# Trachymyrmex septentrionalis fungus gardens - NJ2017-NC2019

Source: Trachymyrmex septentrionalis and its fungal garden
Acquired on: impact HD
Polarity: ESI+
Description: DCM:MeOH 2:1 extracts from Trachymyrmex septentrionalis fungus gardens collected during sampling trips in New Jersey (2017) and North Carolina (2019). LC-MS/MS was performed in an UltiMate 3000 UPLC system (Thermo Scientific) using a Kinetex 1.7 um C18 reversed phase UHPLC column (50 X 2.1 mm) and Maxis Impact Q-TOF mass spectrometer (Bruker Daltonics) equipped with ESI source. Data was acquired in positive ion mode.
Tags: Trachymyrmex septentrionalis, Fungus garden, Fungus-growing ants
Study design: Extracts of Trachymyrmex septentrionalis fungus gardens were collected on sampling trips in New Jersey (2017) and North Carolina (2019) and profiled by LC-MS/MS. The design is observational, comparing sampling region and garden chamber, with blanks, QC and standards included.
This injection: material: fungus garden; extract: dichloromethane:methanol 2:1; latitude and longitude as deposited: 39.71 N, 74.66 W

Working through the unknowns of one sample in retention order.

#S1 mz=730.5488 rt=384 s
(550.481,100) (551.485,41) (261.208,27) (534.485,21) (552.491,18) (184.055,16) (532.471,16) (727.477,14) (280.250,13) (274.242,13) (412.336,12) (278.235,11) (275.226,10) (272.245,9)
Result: Probably HexCer 34:2;O4, C40H75NO10, as [M+H]+.
Fragment ions: 550.481 = C34H64NO4+ (loss of C6H12O6) | 261.208 = C17H27NO+•

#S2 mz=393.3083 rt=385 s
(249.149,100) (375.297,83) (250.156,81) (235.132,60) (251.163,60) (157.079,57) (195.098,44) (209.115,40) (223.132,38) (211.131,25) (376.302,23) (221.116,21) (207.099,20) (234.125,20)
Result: Losses from the precursor: H2O to 375.297.

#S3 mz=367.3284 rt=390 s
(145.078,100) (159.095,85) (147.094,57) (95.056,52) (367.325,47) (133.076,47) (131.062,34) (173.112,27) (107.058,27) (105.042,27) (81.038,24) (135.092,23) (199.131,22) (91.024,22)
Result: Fragments with one fitting formula: 135.092 C8H11N2+, 133.076 C8H9N2+.
